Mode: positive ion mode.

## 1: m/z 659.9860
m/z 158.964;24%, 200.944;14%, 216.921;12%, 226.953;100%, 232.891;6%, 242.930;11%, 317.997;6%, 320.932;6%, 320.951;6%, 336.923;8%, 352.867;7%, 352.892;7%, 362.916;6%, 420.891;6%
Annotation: Likely inorganic or metal-containing ion. This scan alone may not settle the call. (p = 0.78). tR 17 s.

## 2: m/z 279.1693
m/z 108.045;8% <C6H6NO+ loss of C9H17NO2>, 124.086;12%, 126.091;7% <C7H12NO+ loss of C8H11NO2>, 156.010;7%, 176.106;100% <C11H14NO+ loss of C4H9NO2>, 177.109;11%, 204.042;12%, 279.170;4% <C15H23N2O3+ (precursor)>
Annotation: Ion formula probably C15H23N2O3+. (p = 0.62). tR 148 s.

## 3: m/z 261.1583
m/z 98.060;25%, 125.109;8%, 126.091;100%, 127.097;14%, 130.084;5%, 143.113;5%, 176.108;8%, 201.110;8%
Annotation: Formula candidates: C15H21N2O2+ (score 0.36, explains 37%). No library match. tR 201 s.

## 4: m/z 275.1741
m/z 98.060;18% <C5H8NO+ loss of C11H15NO>, 140.106;100% <C8H14NO+ loss of C8H9NO>, 141.109;9%, 157.132;16% <C8H17N2O+ loss of C8H6O>
Annotation: Ion formula probably C16H23N2O2+. (p = 0.53). tR 209 s.

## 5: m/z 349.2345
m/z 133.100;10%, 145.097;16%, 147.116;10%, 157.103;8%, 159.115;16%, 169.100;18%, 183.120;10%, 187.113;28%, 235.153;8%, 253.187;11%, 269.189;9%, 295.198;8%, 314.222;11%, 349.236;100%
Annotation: Ion formula probably C21H33O4+. tR 219 s.

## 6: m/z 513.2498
m/z 197.134;4%, 321.249;7%, 339.254;7% <C20H35O4+ loss of C4H7NaO4S>, 379.263;5%, 397.271;13% <C21H42NaO3S+ loss of C3O5>, 415.278;32% <C24H40NaO4+ loss of H2O4S>, 416.276;10%, 431.276;11% <C24H40NaO5+ loss of H2O3S>, 433.289;100% <C24H42NaO5+ loss of SO3>, 434.295;22%, 451.309;9%
Annotation: Ion C24H42NaO8S+, likely [M+Na]+ of C24H42O8S; structure open. (p = 0.82). tR 221 s.
Structure candidates for C24H42O8S [M+Na]+, most likely first: CC(CCC(O)OS(=O)(=O)O)C1CCC2C3C(O)CC4CC(O)CCC4(C)C3CC(O)C12C (0.05); CC(CCCOS(=O)(=O)O)C1CCC2C3C(O)C(O)C4CC(O)CCC4(C)C3CC(O)C12C (in silico) (0.04); CC(CC(O)COS(=O)(=O)O)C1CCC2C3C(O)CC4CC(O)CCC4(C)C3CC(O)C12C (in silico) (0.03); not listed (0.88)

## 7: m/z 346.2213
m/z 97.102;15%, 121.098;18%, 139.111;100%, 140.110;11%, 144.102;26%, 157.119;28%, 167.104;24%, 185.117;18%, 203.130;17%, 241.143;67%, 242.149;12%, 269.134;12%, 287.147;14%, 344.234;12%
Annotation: Precursor loses C3H9N to 287.147. Low-mass fragments fit 97.102 C7H13+. No formula scored well. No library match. tR 222 s.

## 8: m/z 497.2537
m/z 157.098;8%, 199.149;11% <C15H19+>, 211.144;9%, 213.159;10%, 227.176;9%, 253.185;11%, 379.300;10%, 397.303;24%, 399.283;14% <C24H40NaO3+ loss of H2O4S>, 415.312;23%, 416.280;8%, 416.315;8%, 417.298;100% <C24H42NaO4+ loss of SO3>, 418.290;24%
Annotation: Ion C24H42NaO7S+, likely [M+Na]+ of C24H42O7S; structure open. (p = 0.71). tR 238 s.
Structure candidates for C24H42O7S [M+Na]+, most likely first: Petromyzonol sulfate, CC(CCCOS(=O)(=O)O)C1CCC2C3C(O)CC4CC(O)CCC4(C)C3CC(O)C12C (0.38); CC(CCC(O)OS(=O)(=O)O)C1CCC2C3C(O)CC4CCCCC4(C)C3CC(O)C12C (0.05); CCC1C(O)C2C3CCC(CCCOS(=O)(=O)O)C3(C)CC(O)C2C2(C)CCC(O)CC12 (0.05); not listed (0.52)

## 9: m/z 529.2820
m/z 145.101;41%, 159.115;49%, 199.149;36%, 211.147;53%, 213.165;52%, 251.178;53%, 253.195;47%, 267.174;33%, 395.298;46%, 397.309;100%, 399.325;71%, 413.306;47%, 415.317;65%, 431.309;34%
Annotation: Ion formula probably C27H43O10+. What was isolated is the M+2 isotope of that ion. tR 239 s.

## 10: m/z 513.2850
m/z 145.102;30% <C11H13+>, 147.117;27% <C11H15+>, 159.119;33% <C9H19S+>, 199.147;30% <C15H19+>, 211.149;27% <C16H19+>, 213.165;32%, 335.233;33%, 379.299;56% <C24H43OS+ loss of C3H2O6>, 397.308;100%, 398.306;26%, 415.317;98% <C27H43O3+ loss of H2O4S>, 416.317;29%, 433.296;38%, 433.323;36%
Annotation: Ion formula C27H45O7S+; adduct and structure open. (p = 0.97). tR 240 s.

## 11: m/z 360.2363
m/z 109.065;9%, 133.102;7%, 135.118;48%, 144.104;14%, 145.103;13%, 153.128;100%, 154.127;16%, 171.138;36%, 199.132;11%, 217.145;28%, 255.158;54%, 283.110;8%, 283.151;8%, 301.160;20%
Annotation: Formula candidates: C18H34NO6+ (score 0.60, explains 71%). Under C18H34NO6+: assigned ions: 283.151 C15H23O5+, 255.158 C14H23O4+, 217.145 C11H21O4+, 199.132 C11H19O3+, 171.138 C10H19O2+, 153.128 C10H17O+, 135.118 C10H15+, 133.102 C10H13+, 109.065 C7H9O+. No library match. tR 240 s.

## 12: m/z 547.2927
m/z 211.148;29% <C16H19+>, 229.157;29% <C16H21O+>, 251.180;23%, 269.188;43% <C19H25O+>, 287.197;30%, 377.282;29%, 379.299;36% <C24H43OS+ loss of C3H4O8>, 393.277;27%, 395.297;45%, 397.309;100%, 413.302;56%, 415.319;62% <C24H47O3S+ loss of C3O6>, 429.301;29% <C24H45O4S+ loss of C3H2O5>, 431.313;43%
Annotation: Ion formula C27H47O9S+; adduct and structure open. Class: Steroids and steroid derivatives. (p = 0.99). tR 241 s.

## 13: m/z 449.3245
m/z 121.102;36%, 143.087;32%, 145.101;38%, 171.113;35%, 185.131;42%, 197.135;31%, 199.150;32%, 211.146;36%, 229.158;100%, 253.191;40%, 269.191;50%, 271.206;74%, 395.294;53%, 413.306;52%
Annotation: Ion formula C27H45O5+; adduct and structure open. tR 249 s.

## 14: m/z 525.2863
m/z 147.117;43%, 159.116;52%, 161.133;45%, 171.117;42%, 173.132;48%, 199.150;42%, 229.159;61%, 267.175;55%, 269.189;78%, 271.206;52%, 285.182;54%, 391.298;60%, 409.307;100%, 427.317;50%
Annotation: Low-mass fragments fit 161.133 C12H17+, 147.117 C11H15+. No formula scored well. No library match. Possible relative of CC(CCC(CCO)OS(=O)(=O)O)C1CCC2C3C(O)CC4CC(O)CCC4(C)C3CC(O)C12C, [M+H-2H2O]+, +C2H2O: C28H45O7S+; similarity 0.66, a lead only. tR 251 s.

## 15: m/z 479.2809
m/z 105.070;36% <C8H9+>, 143.085;36% <C11H11+>, 145.100;40% <C11H13+>, 149.131;27% <C11H17+>, 159.116;52% <C12H15+>, 161.134;34% <C12H17+>, 175.150;27% <C10H23S+>, 199.146;32% <C15H19+>, 213.164;59% <C16H21+>, 239.180;27%, 253.194;96% <C19H25+>, 281.225;38% <C21H29+ loss of C6H14O5S>, 381.312;46% <C27H41O+ loss of H2O4S>, 399.323;100% <C27H43O2+ loss of SO3>
Annotation: Ion C27H43O5S+, likely [M+H-2H2O]+ of C27H46O7S; structure open. (p = 0.79). tR 263 s.

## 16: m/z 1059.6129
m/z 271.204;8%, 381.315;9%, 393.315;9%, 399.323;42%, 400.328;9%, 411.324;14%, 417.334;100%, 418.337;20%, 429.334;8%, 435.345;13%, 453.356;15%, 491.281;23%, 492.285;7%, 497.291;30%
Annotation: Ion formula probably C54H95N2O14S2+. This scan alone may not settle the call. (p = 0.74). tR 264 s.
Structure candidates for C27H47NO7S [2M+H]+, most likely first: CC(CCC(=O)NC(CO)CS(=O)(=O)O)C1CCC2C3CCC4CC(O)CCC4(C)C3CC(O)C12C (0.07); CC(CCC(=O)NC(CO)CS(=O)(=O)O)C1CCC2C3C(O)CC4CC(O)CCC4(C)C3CCC12C (in silico) (0.06); CC(CCC(=O)N(C)CCS(=O)(=O)O)C1CCC2C3C(O)C(O)C4CC(O)CCC4(C)C3CCC12C (0.04); not listed (0.83)

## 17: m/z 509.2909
m/z 145.101;38% <C11H13+>, 169.097;36%, 199.147;36% <C15H19+>, 211.148;43% <C16H19+>, 223.149;34%, 251.178;100% <C19H23+>, 253.193;53% <C19H25+>, 269.188;31% <C19H25O+>, 271.203;45% <C19H27O+>, 365.179;34% <C20H29O4S+ loss of C8H16O2>, 375.305;36% <C25H43S+ loss of C3H2O6>, 393.316;61% <C25H45OS+ loss of C3O5>, 411.323;41% <C28H43O2+ loss of H2O4S>, 473.271;71% <C28H41O4S+ loss of 2 H2O>
Annotation: Ion formula probably C28H45O6S+. This ion alone may not settle the call. (p = 0.63). tR 270 s.

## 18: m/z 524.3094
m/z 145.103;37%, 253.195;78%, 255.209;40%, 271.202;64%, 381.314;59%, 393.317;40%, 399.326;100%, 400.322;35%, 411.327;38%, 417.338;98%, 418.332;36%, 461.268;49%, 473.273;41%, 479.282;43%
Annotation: No formula scored well. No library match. tR 271 s.

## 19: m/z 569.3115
m/z 137.046;7%, 451.316;9%, 453.334;23% <C25H50NaO3S+ loss of C3O5>, 454.337;9%, 469.326;13%, 470.331;5%, 471.342;66% <C28H48NaO4+ loss of H2O4S>, 472.347;24%, 487.337;18% <C28H48NaO5+ loss of H2O3S>, 488.342;10%, 489.352;100% <C28H50NaO5+ loss of SO3>, 490.356;31%, 491.363;5%
Annotation: Ion formula probably C28H50NaO8S+. This scan alone may not settle the call. (p = 0.79). tR 286 s.

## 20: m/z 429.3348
m/z 125.095;100% <C8H13O+>, 147.115;50% <C11H15+>, 171.116;44% <C13H15+>, 195.118;45% <C15H15+>, 197.131;59% <C15H17+>, 199.148;44% <C15H19+>, 211.149;43% <C16H19+>, 213.162;50% <C16H21+>, 267.209;42% <C20H27+ loss of C8H18O3>, 269.188;53% <C19H25O+ loss of C9H20O2>, 271.203;42% <C19H27O+ loss of C9H18O2>, 297.221;56% <C21H29O+ loss of C7H16O2>, 393.312;80% <C28H41O+ loss of 2 H2O>, 395.292;79% <C27H39O2+ loss of CH6O>
Annotation: Ion formula probably C28H45O3+. (p = 0.83). tR 287 s.

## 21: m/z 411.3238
m/z 145.102;35% <C11H13+>, 147.116;37% <C11H15+>, 159.114;49%, 171.117;43% <C13H15+>, 183.115;40%, 195.115;43% <C15H15+>, 197.132;50% <C15H17+>, 199.145;33%, 213.163;50% <C16H21+ loss of C12H22O2>, 251.174;41%, 267.211;65% <C20H27+ loss of C8H16O2>, 269.189;51% <C19H25O+ loss of C9H18O>, 323.236;34% <C23H31O+ loss of C5H12O>, 393.315;100% <C28H41O+ loss of H2O>
Annotation: Ion formula probably C28H43O2+. (p = 0.82). tR 288 s.

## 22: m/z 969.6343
m/z 373.272;39% <C24H37O3+>, 374.277;11%, 409.345;26% <C29H45O+>, 410.348;10%, 423.255;8%, 427.355;100% <C29H47O2+>, 428.358;27%, 445.366;23% <C29H49O3+>, 479.281;9%, 489.301;22%, 490.304;8%, 507.312;93%, 508.314;33%, 509.315;12%
Annotation: Ion formula probably C60H89O10+. This ion alone may not settle the call. (p = 0.79). tR 299 s.

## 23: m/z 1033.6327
m/z 383.330;7% <C27H43O+>, 401.339;34% <C27H45O2+>, 402.342;10%, 419.350;6% <C27H47O3+>, 463.286;24%, 464.290;8%, 479.281;8%, 481.297;100%, 482.299;28%, 483.298;8%
Annotation: Ion formula probably C54H97O14S2+. (p = 0.83). tR 303 s.

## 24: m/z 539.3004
m/z 441.332;21% <C27H46NaO3+ loss of H2O4S>, 442.338;7%, 459.342;100% <C27H48NaO4+ loss of SO3>, 460.346;29%, 461.347;5%
Annotation: Ion C27H48NaO7S+, likely [M+Na]+ of C27H48O7S; structure open. Class: Steroids and steroid derivatives. (p = 0.87). tR 308 s.

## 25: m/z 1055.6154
m/z 401.341;8%, 402.343;4%, 441.334;13%, 454.389;7%, 455.392;5% <C28H55O2S+>, 459.343;100%, 460.346;30%, 461.350;6%, 481.297;14%, 482.299;6%, 539.301;46%, 540.304;13%, 541.306;4%, 975.655;6% <C54H96NaO11S+ loss of SO3>
Annotation: Ion formula probably C54H96NaO14S2+. (p = 0.65). tR 308 s.

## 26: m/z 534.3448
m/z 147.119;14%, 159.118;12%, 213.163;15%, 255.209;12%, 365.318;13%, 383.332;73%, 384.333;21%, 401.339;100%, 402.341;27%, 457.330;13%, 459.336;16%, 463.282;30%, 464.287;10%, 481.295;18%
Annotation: Ion C27H52NO7S+, likely [M+NH4]+ of C27H48O7S; structure open. tR 315 s.

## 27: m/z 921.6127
m/z 271.203;100%, 272.207;21%, 351.265;40%, 355.253;12% <C17H36N2NaO4+>, 369.275;27%, 371.293;14%, 373.273;12%, 387.288;12%, 401.338;26%, 402.346;13%, 463.288;56%, 464.293;12%, 481.293;76%, 482.303;25%
Annotation: Ion formula C52H86N2NaO10+; adduct and structure open. This scan alone may not settle the call. (p = 0.97). tR 317 s.
Structure candidates for C26H43NO5 [2M+Na]+, most likely first: Glycoursodeoxycholic acid, CC(CCC(=O)NCC(=O)O)C1CCC2C3C(O)CC4CC(O)CCC4(C)C3CCC12C (0.30); glycodeoxycholic acid, CC(CCC(=O)NCC(=O)O)C1CCC2C3CCC4CC(O)CCC4(C)C3CC(O)C12C (0.10); Glycohyodeoxycholic acid, CC(CCC(=O)NCC(=O)O)C1CCC2C3CC(O)C4CC(O)CCC4(C)C3CCC12C (0.03); not listed (0.57)

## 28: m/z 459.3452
m/z 111.077;30%, 145.103;38%, 147.116;36% <C11H15+>, 151.106;36%, 171.116;33% <C13H15+>, 185.133;40% <C14H17+>, 197.132;28% <C15H17+>, 199.148;37% <C15H19+>, 201.165;36% <C15H21+>, 213.161;65%, 253.195;43% <C19H25+>, 271.206;37% <C19H27O+ loss of C10H20O3>, 423.320;44%, 459.345;100% <C29H47O4+ (precursor)>
Annotation: Ion formula probably C29H47O4+. (p = 0.61). tR 319 s.

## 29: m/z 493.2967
m/z 107.086;14% <C8H11+>, 121.101;12% <C9H13+>, 123.116;100% <C9H15+>, 145.100;20% <C11H13+>, 147.115;25%, 159.117;24% <C12H15+>, 161.132;14% <C12H17+>, 173.133;20% <C13H17+>, 213.162;12% <C16H21+>, 253.195;28% <C19H25+>, 255.210;39% <C19H27+>, 271.205;51% <C19H27O+>, 273.218;12%, 475.283;12% <C28H43O4S+ loss of H2O>
Annotation: Ion formula probably C28H45O5S+. (p = 0.69). tR 326 s.

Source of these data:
Source given for the study: animalia
Instrument: maXis
Preparation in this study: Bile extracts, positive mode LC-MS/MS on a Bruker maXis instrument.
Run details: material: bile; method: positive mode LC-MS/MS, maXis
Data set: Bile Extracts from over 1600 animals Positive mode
